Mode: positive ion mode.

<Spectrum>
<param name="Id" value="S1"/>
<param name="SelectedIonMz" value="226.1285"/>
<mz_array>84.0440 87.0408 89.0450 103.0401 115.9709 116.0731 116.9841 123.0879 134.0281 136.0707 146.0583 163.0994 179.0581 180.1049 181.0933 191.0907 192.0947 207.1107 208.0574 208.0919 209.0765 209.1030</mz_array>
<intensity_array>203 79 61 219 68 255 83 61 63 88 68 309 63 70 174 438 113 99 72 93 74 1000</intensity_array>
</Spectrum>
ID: Tentative composition C8H20NO6+. RT 0.8 min.
Peak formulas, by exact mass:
209.1030 = C8H17O6+ (loss of NH3)
103.0401 = C4H7O3+
84.0440 = C4H6NO+

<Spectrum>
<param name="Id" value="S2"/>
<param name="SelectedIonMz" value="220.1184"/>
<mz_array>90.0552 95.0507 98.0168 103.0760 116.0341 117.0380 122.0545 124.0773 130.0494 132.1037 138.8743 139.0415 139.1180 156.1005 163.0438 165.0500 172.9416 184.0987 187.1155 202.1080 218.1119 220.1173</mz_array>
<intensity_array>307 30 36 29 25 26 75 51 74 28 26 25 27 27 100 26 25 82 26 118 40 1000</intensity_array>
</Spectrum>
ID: Tentatively pantothenic acid, CC(C)(CO)C(O)C(=O)NCCC(=O)O (C9H17NO5, [M+H]+). RT 0.8 min.
Ranked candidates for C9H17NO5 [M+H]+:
pantothenic acid, CC(C)(CO)C(O)C(=O)NCCC(=O)O (0.58)
COC(=O)CNC(=O)C(O)C(C)(C)CO (0.03)
not listed (0.39)
Peak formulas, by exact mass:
220.1173 = C9H18NO5+ (precursor)
202.1080 = C9H16NO4+ (loss of H2O)
130.0494 = C5H8NO3+ (loss of C4H10O2)
116.0341 = C4H6NO3+
103.0760 = C5H11O2+
90.0552 = C3H8NO2+

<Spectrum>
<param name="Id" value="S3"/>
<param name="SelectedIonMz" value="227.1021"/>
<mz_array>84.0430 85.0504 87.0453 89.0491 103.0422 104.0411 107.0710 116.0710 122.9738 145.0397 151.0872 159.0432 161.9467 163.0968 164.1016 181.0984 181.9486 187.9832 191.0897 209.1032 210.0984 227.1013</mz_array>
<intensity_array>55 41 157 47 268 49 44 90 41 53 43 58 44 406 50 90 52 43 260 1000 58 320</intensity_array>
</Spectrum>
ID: Tentative composition C10H15N2O4+. This scan alone may not settle the call. Some main peaks are unassigned, so the spectrum may be mixed. RT 0.9 min.

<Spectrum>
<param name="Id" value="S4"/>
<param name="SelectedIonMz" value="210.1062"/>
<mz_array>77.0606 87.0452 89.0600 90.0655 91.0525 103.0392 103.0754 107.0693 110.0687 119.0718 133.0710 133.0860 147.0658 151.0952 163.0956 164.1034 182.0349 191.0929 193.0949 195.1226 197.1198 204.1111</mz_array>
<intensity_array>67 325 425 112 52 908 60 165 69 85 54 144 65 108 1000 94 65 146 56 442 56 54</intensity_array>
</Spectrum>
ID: Unknown. RT 0.9 min.

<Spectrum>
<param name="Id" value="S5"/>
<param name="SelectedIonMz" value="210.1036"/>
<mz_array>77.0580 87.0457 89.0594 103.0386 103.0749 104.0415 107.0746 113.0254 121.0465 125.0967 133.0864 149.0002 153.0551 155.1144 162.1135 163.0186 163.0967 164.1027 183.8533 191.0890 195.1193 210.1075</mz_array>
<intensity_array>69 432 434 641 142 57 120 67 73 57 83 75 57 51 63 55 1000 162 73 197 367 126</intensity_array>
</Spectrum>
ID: Not annotated. RT 1.0 min.

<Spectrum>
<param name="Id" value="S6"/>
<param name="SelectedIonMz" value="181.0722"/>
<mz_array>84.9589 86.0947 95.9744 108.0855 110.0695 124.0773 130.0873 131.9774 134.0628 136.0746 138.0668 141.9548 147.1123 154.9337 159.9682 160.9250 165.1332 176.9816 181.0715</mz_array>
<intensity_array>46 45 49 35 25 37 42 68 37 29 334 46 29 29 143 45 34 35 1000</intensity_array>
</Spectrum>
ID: Likely formula C7H8N4O2 ([M+H]+, ion C7H9N4O2+). RT 1.0 min.

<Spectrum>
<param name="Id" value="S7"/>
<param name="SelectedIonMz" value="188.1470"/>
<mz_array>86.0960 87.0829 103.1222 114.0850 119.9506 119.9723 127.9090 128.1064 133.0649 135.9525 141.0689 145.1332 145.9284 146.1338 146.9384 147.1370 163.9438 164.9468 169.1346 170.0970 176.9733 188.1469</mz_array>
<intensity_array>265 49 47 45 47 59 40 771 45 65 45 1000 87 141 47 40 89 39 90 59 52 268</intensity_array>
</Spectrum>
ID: Low-mass fragments fit 86.0960 C5H12N+. RT 1.2 min.

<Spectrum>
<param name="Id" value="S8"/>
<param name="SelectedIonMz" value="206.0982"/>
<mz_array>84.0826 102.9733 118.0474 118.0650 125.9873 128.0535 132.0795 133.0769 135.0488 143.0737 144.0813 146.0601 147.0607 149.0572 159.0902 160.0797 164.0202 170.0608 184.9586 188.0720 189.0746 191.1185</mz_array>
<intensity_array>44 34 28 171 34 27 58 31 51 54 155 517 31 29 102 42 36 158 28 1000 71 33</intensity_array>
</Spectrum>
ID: Low-mass fragments fit 118.0650 C8H8N+. RT 1.4 min.

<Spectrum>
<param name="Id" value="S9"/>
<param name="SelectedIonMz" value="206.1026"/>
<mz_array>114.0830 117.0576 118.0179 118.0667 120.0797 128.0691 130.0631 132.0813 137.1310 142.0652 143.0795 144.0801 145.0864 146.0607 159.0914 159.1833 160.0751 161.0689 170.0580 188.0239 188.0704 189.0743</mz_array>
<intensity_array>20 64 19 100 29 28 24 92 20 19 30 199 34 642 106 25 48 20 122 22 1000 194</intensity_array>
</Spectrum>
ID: No confident match or formula. RT 1.4 min.

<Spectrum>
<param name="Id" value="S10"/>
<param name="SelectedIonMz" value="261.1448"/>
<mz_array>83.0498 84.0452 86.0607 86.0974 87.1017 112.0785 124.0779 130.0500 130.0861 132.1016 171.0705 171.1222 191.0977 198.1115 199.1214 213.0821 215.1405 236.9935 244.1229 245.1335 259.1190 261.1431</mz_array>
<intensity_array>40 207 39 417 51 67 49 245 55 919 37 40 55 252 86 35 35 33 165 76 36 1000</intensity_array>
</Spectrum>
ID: Mass differences fit C5H7NO3 to 132.1016. Low-mass fragments fit 130.0500 C5H8NO3+, 84.0452 C4H6NO+. RT 1.5 min.

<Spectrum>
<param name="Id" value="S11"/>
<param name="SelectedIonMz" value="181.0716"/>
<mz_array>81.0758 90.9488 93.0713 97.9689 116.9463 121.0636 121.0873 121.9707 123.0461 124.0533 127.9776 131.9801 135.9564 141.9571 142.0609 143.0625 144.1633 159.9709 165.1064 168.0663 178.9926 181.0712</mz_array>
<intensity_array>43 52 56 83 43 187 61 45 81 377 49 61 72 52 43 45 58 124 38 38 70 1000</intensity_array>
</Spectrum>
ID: Ion formula C7H9N4O2+; adduct and structure open. This scan alone may not settle the call. RT 1.6 min.

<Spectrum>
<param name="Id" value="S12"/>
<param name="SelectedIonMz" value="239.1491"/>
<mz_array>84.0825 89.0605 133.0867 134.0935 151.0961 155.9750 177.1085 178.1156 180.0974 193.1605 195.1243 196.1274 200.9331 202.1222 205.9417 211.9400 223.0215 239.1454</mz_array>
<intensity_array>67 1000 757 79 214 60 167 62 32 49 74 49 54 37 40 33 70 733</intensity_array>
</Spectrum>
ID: Formula candidates: C10H23O6+ (46% of fragment height). Top candidate: [M+H]+ of C10H22O6. Assuming C10H23O6+: fragments: 151.0961 C6H15O4+, 89.0605 C4H9O2+. RT 1.7 min.

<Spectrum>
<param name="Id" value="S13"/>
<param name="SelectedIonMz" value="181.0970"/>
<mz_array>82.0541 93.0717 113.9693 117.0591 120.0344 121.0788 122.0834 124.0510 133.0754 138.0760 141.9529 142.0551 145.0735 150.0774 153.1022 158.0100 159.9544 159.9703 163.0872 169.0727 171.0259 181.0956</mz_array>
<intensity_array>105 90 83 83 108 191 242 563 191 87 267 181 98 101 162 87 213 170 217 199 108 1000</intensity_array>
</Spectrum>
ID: Mass differences fit H2O to 163.0872, CO to 153.1022. Low-mass fragments fit 153.1022 C8H13N2O+, 150.0774 C6H8N5+, 124.0510 C5H6N3O+. RT 1.7 min.

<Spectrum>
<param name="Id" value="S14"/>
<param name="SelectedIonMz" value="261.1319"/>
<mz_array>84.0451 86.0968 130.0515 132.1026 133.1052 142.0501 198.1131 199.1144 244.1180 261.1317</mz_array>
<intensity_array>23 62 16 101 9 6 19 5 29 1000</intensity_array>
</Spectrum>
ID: Low-mass fragments fit 132.1026 C6H14NO2+, 86.0968 C5H12N+, 84.0451 C4H6NO+. RT 1.8 min.

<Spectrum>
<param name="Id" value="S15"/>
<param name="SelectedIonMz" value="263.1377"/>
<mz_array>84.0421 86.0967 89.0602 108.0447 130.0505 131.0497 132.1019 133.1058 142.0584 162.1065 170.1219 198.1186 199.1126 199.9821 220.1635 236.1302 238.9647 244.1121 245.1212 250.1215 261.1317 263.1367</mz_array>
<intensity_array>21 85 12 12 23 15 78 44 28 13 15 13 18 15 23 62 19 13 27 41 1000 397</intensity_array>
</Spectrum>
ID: Low-mass fragments fit 132.1019 C6H14NO2+, 86.0967 C5H12N+. RT 1.8 min.

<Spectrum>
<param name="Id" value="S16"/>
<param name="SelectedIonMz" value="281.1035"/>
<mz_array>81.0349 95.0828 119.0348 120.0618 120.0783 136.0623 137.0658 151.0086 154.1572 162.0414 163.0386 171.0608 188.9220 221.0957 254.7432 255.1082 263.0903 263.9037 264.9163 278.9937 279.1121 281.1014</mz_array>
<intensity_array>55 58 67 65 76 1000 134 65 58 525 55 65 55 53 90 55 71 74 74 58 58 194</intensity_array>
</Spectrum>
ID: Low-mass fragments fit 136.0623 C5H6N5+. RT 1.8 min.

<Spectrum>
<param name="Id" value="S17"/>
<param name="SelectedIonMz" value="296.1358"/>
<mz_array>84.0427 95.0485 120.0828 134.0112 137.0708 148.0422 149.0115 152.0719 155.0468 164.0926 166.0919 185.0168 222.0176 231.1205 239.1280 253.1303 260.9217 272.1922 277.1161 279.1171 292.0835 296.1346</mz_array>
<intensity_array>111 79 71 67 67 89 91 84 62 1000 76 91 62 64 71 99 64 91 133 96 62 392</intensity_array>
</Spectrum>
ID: Likely formula C12H17N5O4 ([M+H]+, ion C12H18N5O4+). This scan alone may not settle the call. RT 1.8 min.
Ranked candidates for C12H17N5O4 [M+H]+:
N6,N6-Dimethyladenosine, CN(C)c1ncnc2c1ncn2C1OC(CO)C(O)C1O (0.19)
CCn1cnc2c(ncn2C2OC(CO)C(O)C2O)c1=N (0.03)
CN1C=NC(C=N)c2ncn(C3OC(CO)C(O)C3O)c21 (0.03)
not listed (0.75)
Peak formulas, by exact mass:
296.1346 = C12H18N5O4+ (precursor)
253.1303 = C11H17N4O3+ (loss of HNCO)
152.0719 = C8H10NO2+
137.0708 = C7H9N2O+
95.0485 = C6H7O+

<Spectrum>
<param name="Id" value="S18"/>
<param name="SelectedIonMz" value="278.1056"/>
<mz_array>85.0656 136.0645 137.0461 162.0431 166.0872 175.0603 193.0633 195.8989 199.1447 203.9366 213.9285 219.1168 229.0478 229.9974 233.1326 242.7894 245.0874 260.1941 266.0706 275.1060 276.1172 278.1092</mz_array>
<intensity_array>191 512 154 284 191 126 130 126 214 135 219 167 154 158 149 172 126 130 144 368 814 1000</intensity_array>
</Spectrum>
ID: Low-mass fragments fit 137.0461 C5H5N4O+. RT 1.8 min.

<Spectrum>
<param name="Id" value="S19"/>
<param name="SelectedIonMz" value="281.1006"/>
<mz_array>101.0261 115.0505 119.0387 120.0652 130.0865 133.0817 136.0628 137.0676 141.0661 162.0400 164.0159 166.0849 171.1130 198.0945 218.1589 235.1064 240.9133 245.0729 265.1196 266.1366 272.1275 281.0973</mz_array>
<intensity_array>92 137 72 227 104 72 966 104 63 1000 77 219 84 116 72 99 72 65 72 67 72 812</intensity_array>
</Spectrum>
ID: Low-mass fragments fit 171.1130 C8H15N2O2+, 141.0661 C6H9N2O2+, 130.0865 C6H12NO2+, 120.0652 C4H10NO3+, 115.0505 C4H7N2O2+. RT 1.8 min.

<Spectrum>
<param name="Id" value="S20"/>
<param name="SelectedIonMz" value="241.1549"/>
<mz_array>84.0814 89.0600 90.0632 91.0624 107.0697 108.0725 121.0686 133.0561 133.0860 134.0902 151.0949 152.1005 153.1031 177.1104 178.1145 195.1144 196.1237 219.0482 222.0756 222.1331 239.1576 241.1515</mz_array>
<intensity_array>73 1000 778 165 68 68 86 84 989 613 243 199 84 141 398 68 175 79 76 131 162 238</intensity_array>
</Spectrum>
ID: Low-mass fragments fit 89.0600 C4H9O2+, 84.0814 C5H10N+. RT 1.8 min.

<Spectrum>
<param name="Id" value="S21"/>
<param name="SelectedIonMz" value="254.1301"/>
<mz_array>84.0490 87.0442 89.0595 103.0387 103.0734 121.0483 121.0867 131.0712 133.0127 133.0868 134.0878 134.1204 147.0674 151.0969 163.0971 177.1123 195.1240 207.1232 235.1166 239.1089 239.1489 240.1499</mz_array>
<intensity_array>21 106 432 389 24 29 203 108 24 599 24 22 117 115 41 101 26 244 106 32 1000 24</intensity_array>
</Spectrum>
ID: Unknown. RT 1.9 min.

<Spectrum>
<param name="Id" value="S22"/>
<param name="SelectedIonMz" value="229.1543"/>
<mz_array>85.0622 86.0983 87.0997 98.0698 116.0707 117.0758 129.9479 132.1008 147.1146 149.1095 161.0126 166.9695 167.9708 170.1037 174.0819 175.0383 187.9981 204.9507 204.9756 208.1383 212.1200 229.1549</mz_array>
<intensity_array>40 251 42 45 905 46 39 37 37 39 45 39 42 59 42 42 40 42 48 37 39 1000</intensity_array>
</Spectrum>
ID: Likely formula C11H20N2O3 ([M+H]+, ion C11H21N2O3+). Class: Carboxylic acids and derivatives. RT 1.9 min.
Peak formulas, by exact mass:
229.1549 = C11H21N2O3+ (precursor)
116.0707 = C5H10NO2+

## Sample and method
Species: Homo sapiens
MS platform: maXis
Study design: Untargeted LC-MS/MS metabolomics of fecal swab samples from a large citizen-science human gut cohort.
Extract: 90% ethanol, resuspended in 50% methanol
Clinical group: healthy
Material: feces
Study: AmericanGut3K dataset
